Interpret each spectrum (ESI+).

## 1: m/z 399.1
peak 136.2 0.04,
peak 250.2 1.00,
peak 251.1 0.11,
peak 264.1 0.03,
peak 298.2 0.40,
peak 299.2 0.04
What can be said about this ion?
Ion formula probably C15H23N6O5S+. The call may need more than this one scan. Eluted at 5.8 min. CE 35.

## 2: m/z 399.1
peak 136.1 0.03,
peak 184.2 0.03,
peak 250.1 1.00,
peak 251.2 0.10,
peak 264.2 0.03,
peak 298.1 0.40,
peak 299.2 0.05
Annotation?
Ion formula probably C15H23N6O5S+. The call may need more than this one scan. Eluted at 5.9 min. CE 35.
Possible structures for C15H23N6O5S [M+H]+ (probability): S-adenosyl-L-methionine, C[S+](CCC(N)C(=O)O)CC1OC(n2cnc3c(N)ncnc32)C(O)C1O: 0.30; not listed: 0.70

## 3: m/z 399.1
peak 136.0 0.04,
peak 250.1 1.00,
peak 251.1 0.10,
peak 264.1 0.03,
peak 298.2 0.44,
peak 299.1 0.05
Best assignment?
Ion formula probably C15H23N6O5S+. The call may need more than this one scan. Eluted at 6.0 min. CE 35.

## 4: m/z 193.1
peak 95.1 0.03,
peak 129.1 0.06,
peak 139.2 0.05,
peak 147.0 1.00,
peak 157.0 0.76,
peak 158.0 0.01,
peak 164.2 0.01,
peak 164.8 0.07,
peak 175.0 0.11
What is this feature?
Ion formula probably C7H13O6+. The call may need more than this one scan. Eluted at 6.7 min. CE 35.

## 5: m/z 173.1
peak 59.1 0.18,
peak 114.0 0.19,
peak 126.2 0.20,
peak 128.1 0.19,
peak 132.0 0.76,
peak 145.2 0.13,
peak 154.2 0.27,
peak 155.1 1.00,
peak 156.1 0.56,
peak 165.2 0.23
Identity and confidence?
Ion formula probably C8H17N2O2+. The call may need more than this one scan. Eluted at 11.7 min. CE 35.

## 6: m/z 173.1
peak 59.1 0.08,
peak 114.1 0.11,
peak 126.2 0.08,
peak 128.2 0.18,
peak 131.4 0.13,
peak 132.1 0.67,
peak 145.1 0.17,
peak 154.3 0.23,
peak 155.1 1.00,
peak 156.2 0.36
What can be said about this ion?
Ion formula probably C8H17N2O2+. The call may need more than this one scan. The spectrum may be mixed. Eluted at 12.0 min. CE 35.

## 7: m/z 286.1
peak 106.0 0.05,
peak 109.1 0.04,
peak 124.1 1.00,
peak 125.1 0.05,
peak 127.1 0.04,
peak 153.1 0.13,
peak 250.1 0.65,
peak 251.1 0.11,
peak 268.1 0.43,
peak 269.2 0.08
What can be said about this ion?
Ion formula probably C12H16NO7+. The call may need more than this one scan. Eluted at 12.4 min. CE 35.

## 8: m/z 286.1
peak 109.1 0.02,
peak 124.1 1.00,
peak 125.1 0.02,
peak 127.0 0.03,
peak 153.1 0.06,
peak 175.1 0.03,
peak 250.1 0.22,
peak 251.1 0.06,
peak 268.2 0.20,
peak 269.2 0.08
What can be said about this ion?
Ion formula probably C12H16NO7+. The call may need more than this one scan. Eluted at 13.0 min. CE 35.

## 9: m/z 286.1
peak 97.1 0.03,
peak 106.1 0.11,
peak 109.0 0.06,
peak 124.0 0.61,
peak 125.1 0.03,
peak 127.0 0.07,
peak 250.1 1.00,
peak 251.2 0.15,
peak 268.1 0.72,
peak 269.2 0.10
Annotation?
Ion formula probably C12H16NO7+. The call may need more than this one scan. Eluted at 13.2 min. CE 35.

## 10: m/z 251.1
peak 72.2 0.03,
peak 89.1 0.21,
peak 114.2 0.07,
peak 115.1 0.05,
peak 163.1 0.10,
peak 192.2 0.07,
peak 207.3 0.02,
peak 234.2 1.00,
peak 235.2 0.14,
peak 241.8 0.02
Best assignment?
Ion formula probably C13H19N2O3+. The call may need more than this one scan. Eluted at 13.3 min. CE 35.

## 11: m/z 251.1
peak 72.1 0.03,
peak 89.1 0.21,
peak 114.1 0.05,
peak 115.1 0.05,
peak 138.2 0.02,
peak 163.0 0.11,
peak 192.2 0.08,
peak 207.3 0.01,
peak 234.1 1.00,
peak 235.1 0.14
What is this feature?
Ion formula probably C13H19N2O3+. The call may need more than this one scan. Eluted at 13.3 min. CE 35.

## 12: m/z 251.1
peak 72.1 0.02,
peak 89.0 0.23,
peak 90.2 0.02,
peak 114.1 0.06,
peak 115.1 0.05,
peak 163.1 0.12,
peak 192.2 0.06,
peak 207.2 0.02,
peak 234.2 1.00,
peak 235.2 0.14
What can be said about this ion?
Ion formula probably C13H19N2O3+. The call may need more than this one scan. Eluted at 13.4 min. CE 35.

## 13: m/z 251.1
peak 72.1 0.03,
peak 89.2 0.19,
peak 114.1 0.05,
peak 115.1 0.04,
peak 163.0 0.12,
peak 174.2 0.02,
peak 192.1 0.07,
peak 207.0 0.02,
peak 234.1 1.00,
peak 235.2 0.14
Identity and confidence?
Ion formula probably C13H19N2O3+. The call may need more than this one scan. The spectrum may be mixed. Eluted at 13.4 min. CE 35.

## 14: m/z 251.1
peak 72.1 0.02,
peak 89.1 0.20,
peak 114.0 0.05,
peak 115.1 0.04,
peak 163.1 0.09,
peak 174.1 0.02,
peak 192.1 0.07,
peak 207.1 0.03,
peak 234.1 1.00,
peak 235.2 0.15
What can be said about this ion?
Ion formula probably C13H19N2O3+. The call may need more than this one scan. Eluted at 13.5 min. CE 35.

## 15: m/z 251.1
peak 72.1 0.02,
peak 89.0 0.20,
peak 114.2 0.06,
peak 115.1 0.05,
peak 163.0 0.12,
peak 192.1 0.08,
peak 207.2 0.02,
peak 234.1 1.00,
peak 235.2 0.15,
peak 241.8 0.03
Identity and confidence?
Ion formula probably C13H19N2O3+. The call may need more than this one scan. Eluted at 13.5 min. CE 35.

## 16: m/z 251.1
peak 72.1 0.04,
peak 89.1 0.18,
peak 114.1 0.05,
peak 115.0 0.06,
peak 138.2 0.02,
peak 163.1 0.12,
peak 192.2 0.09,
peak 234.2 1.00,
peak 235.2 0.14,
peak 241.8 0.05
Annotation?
Ion formula probably C13H19N2O3+. The call may need more than this one scan. The spectrum may be mixed. Eluted at 13.7 min. CE 35.

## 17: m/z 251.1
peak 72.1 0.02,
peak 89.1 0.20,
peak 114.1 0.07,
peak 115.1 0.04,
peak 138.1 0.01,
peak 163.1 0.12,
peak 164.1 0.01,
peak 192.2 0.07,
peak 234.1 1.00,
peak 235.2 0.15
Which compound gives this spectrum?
Ion formula probably C13H19N2O3+. The call may need more than this one scan. The spectrum may be mixed. Eluted at 13.7 min. CE 35.

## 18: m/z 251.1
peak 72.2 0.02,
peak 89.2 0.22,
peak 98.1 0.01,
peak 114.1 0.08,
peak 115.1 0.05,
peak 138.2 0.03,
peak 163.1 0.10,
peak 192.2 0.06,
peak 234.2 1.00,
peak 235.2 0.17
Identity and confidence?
Ion formula probably C13H19N2O3+. The call may need more than this one scan. The spectrum may be mixed. Eluted at 13.7 min. CE 35.

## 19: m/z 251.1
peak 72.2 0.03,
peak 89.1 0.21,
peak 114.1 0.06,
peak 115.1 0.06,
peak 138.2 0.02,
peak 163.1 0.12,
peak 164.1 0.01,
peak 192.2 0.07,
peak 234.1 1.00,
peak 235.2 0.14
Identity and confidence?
Ion formula probably C13H19N2O3+. The call may need more than this one scan. The spectrum may be mixed. Eluted at 13.8 min. CE 35.

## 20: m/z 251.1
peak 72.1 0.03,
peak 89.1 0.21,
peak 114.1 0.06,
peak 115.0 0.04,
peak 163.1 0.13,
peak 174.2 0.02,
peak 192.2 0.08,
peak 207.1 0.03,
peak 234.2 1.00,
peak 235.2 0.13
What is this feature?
Ion formula probably C13H19N2O3+. The call may need more than this one scan. The spectrum may be mixed. Eluted at 13.9 min. CE 35.

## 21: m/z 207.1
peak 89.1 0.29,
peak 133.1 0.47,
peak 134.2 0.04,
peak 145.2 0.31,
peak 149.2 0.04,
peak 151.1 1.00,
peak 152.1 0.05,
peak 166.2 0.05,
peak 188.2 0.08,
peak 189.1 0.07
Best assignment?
Ion formula probably C11H15N2O2+. The call may need more than this one scan. Eluted at 14.1 min. CE 35.

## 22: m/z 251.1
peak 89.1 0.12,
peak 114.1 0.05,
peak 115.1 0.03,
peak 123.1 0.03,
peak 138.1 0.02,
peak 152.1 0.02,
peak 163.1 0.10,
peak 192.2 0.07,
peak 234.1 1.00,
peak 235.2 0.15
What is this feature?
Ion formula probably C13H19N2O3+. The call may need more than this one scan. The spectrum may be mixed. Eluted at 14.4 min. CE 35.

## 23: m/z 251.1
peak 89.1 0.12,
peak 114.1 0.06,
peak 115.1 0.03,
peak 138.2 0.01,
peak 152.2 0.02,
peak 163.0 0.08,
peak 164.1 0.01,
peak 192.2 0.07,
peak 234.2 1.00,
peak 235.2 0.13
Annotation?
Ion formula probably C13H19N2O3+. The call may need more than this one scan. The spectrum may be mixed. Eluted at 14.5 min. CE 35.

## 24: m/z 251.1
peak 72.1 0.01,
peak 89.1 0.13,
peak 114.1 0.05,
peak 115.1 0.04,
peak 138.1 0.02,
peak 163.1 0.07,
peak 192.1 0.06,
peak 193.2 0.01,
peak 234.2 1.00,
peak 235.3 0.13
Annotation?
Ion formula probably C13H19N2O3+. The call may need more than this one scan. The spectrum may be mixed. Eluted at 14.6 min. CE 35.

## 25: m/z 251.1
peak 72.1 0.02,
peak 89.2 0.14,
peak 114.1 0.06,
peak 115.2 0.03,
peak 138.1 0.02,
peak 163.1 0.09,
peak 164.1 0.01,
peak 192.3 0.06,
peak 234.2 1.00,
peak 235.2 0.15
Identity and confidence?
Ion formula probably C13H19N2O3+. The call may need more than this one scan. The spectrum may be mixed. Eluted at 14.7 min. CE 35.

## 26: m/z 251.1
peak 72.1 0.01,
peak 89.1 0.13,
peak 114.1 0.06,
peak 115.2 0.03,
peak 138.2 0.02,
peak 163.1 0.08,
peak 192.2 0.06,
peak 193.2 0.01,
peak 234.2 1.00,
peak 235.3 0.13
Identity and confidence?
Ion formula probably C13H19N2O3+. The call may need more than this one scan. The spectrum may be mixed. Eluted at 14.7 min. CE 35.

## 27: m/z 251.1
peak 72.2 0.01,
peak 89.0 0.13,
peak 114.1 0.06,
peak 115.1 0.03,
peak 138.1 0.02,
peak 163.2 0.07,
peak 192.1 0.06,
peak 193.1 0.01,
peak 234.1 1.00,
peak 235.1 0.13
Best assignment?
Ion formula probably C13H19N2O3+. The call may need more than this one scan. The spectrum may be mixed. Eluted at 14.8 min. CE 35.

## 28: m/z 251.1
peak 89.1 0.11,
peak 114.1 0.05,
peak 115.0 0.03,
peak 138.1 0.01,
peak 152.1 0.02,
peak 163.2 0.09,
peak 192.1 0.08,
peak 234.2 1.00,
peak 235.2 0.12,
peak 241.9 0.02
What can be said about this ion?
Ion formula probably C13H19N2O3+. The call may need more than this one scan. The spectrum may be mixed. Eluted at 14.9 min. CE 35.

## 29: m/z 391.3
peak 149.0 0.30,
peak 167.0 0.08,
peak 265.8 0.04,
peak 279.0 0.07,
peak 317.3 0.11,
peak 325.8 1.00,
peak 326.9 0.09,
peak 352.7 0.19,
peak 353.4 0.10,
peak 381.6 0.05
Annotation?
Ion formula probably C24H39O4+. The call may need more than this one scan. Eluted at 15.4 min. CE 35.

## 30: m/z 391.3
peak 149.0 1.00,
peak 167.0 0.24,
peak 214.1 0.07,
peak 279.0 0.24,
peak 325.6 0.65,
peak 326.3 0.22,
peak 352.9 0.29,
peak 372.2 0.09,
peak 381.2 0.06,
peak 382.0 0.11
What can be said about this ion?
Ion formula probably C24H39O4+. The call may need more than this one scan. Eluted at 15.5 min. CE 35.

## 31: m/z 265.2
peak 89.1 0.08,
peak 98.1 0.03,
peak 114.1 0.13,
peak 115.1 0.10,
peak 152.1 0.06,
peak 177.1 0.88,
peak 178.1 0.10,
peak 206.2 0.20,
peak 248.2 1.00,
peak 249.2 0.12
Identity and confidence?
Ion formula probably C14H21N2O3+. The call may need more than this one scan. Eluted at 15.7 min. CE 35.

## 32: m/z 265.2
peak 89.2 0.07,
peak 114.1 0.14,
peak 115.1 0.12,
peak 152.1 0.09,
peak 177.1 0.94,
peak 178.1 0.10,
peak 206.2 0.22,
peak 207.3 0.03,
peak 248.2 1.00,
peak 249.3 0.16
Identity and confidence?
Ion formula probably C14H21N2O3+. The call may need more than this one scan. Eluted at 15.8 min. CE 35.

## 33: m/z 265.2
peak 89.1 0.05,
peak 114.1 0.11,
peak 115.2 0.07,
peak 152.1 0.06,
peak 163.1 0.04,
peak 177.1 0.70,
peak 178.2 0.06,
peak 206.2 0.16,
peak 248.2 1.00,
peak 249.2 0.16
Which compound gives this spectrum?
Ion formula probably C14H21N2O3+. The call may need more than this one scan. Eluted at 16.5 min. CE 35.

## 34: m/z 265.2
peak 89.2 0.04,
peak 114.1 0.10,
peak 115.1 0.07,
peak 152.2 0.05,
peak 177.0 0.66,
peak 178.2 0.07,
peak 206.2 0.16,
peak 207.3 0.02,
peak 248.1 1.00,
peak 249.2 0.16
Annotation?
Ion formula probably C14H21N2O3+. The call may need more than this one scan. Eluted at 16.5 min. CE 35.

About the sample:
Study organism: Solanum melongena
MS platform: LTQ-FT (Thermo Fisher Scientific)
Sample metadata: tissue: peel of fruit; organism: Solanum melongena; cultivar: Senryounigou
Project: Comparison of metabolites among eggplant fruit tissues
Repository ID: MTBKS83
